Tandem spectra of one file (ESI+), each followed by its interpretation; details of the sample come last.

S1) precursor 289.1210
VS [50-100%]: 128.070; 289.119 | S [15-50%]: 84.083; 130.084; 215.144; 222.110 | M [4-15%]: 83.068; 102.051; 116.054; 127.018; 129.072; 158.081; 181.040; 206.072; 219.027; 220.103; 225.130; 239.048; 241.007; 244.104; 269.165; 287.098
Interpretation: By mass alone: 158.081 C7H12NO3+, 128.070 C6H10NO2+. Retention time: 0.6 min.

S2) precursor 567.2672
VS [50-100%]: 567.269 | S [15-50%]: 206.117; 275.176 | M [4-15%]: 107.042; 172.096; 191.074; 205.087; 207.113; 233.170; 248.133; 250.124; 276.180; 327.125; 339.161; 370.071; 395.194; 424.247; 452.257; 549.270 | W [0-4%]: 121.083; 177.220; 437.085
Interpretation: By mass alone: 172.096 C8H14NO3+. Retention time: 3.0 min.

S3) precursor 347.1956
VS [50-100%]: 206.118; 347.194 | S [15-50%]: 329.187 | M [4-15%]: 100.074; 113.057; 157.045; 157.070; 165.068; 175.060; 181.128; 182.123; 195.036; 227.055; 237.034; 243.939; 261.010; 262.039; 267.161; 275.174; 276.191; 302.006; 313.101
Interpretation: Tentative composition C19H27N2O4+. A better scan would help confirm this. Retention time: 2.0 min.

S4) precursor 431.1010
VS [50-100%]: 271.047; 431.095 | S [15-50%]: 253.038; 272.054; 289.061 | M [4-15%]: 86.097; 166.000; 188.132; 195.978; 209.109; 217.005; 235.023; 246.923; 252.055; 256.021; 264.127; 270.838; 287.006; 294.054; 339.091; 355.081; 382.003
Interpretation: By mass alone: 86.097 C5H12N+. Retention time: 2.4 min.

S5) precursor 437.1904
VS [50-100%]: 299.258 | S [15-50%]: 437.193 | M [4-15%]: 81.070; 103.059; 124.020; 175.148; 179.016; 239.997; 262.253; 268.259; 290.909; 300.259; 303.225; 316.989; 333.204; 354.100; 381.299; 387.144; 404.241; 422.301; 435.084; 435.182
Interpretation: By mass alone: 81.070 C6H9+. Retention time: 5.4 min.

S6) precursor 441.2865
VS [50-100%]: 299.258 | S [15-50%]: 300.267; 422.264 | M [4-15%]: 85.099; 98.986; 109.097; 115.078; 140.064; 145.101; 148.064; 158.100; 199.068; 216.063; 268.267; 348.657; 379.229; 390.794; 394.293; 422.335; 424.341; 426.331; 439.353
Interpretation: Mass differences fit C2H8NO4P to 300.267. By mass alone: 145.101 C11H13+. Retention time: 5.7 min.

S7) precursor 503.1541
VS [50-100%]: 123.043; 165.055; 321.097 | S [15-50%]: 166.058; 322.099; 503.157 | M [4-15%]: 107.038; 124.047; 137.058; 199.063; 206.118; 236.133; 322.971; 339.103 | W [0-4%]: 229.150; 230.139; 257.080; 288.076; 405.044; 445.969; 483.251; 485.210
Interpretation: Tentative composition C25H27O11+. Retention time: 2.8 min.
Peak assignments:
123.043 C7H7O2+
165.055 C9H9O3+
321.097 C16H17O7+
503.157 C25H27O11+ precursor

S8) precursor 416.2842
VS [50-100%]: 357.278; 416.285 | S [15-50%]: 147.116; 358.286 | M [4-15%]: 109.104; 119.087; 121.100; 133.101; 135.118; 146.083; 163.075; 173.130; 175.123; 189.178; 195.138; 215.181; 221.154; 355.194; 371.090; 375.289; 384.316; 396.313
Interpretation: By mass alone: 147.116 C11H15+, 133.101 C10H13+. Retention time: 5.3 min.

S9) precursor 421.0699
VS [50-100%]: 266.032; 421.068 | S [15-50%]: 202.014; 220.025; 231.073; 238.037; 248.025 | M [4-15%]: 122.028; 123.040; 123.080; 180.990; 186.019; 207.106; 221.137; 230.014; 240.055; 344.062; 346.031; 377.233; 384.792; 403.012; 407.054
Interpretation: Tentative composition C21H14ClN4O4+. Retention time: 2.2 min.
Peak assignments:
202.014 C7H7ClN2O3+•
266.032 C11H9ClN3O3+
407.054 C20H12ClN4O4+
421.068 C21H14ClN4O4+ precursor
Structure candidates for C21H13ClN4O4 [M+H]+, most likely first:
O=C(NN=Cc1ccc([N+](=O)[O-])o1)c1nc(Cl)c2ccccc2c1-c1ccccc1 (19%)
something else (81%)

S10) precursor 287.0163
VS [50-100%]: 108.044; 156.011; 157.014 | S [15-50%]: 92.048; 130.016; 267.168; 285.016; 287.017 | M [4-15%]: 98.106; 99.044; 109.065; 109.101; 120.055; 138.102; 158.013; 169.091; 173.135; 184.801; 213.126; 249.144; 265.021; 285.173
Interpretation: Candidate ion formulas, none certain: C10H11N2O4S2+ (43% of fragment height). By mass alone: 120.055 C6H6N3+, 108.044 C6H6NO+, 99.044 C5H7O2+. Retention time: 2.6 min.

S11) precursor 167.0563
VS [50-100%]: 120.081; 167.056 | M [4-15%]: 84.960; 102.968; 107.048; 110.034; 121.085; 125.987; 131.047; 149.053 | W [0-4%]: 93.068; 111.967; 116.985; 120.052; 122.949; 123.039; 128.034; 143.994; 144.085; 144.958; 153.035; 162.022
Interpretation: Tentative composition C6H7N4O2+. The call may need more than this one scan. Some main peaks are unassigned, so the spectrum may be mixed. Retention time: 0.5 min.

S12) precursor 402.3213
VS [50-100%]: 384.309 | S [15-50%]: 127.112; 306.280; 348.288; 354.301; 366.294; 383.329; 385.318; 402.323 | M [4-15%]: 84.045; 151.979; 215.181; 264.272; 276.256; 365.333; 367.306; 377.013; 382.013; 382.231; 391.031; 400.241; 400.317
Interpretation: Tentative composition C22H44NO5+. A better scan would help confirm this. Retention time: 5.4 min.
Peak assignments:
84.045 C4H6NO+
127.112 C8H15O+
348.288 C22H38NO2+
354.301 C21H40NO3+
384.309 C22H42NO4+
402.323 C22H44NO5+ precursor

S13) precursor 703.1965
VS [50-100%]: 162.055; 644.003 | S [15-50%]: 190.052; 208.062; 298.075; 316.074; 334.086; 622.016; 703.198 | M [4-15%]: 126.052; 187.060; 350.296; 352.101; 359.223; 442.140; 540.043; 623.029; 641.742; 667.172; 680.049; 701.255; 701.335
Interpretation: Mass differences fit 2 H2O to 667.172. Retention time: 2.6 min.

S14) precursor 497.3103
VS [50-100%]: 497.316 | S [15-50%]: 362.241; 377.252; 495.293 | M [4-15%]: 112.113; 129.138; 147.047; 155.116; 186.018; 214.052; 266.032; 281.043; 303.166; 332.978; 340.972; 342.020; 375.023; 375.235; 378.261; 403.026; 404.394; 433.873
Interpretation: By mass alone: 129.138 C7H17N2+. Retention time: 2.1 min.

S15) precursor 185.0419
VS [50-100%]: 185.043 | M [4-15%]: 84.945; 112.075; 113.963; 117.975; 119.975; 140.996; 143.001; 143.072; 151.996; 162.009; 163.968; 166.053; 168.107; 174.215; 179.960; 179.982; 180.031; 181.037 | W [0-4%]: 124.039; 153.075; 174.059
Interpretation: Unassigned. Retention time: 0.5 min.

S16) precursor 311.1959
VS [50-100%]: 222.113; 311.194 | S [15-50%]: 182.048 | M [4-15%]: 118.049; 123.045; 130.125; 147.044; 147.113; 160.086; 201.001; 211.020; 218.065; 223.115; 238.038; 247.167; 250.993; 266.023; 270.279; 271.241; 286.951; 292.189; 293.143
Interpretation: By mass alone: 160.086 C9H10N3+, 147.113 C6H15N2O2+. Retention time: 0.7 min.

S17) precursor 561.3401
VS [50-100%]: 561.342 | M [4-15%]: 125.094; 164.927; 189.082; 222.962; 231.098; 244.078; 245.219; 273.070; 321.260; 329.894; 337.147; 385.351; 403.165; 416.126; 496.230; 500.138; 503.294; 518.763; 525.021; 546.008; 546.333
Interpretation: Tentative composition C30H50NaO8+. This ion alone may not settle the call. Retention time: 5.0 min.

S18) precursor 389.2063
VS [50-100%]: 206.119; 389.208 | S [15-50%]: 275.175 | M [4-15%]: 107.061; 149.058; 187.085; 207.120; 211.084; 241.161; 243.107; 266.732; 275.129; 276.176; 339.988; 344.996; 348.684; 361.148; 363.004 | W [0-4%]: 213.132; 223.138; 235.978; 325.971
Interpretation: Tentative composition C21H29N2O5+. Retention time: 2.2 min.

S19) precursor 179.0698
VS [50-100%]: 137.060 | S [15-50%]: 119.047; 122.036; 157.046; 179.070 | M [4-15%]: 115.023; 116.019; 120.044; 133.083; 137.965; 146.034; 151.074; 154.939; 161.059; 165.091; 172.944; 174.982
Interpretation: Ion C10H11O3+, likely [M+H]+ of C10H10O3; structure open. Retention time: 2.4 min.
Peak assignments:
122.036 C7H6O2+•
137.060 C8H9O2+
151.074 C9H11O2+
161.059 C10H9O2+
179.070 C10H11O3+ precursor

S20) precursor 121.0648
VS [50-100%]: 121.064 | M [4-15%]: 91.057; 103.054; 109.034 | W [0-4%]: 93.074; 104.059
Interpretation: Composition C8H9O+; not identified further. Retention time: 2.4 min.

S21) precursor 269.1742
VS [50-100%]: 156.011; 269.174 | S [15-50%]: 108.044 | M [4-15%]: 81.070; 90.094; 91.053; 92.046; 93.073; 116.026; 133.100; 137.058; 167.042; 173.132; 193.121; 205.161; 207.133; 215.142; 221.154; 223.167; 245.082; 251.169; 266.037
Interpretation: Composition C15H25O4+; not identified further. A better scan would help confirm this. Some main peaks are unassigned, so the spectrum may be mixed. Retention time: 2.2 min.

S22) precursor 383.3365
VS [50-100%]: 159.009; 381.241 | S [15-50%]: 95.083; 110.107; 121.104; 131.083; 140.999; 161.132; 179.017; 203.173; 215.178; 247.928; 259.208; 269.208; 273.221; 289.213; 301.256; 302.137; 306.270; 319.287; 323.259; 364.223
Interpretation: By mass alone: 161.132 C12H17+. Retention time: 5.3 min.

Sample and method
Source: Homo sapiens
MS platform: impact
Preparation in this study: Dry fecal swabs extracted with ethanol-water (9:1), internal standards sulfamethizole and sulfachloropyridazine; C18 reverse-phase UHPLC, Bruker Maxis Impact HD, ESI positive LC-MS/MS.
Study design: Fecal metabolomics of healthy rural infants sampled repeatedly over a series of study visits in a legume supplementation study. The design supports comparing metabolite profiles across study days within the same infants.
Sample: method: C18 reverse phase, ESI positive, Maxis Impact HD; clinical group: healthy; time: day 12; material: feces; extract: ethanol-water (9:1)
Study: Malawi Legume Study
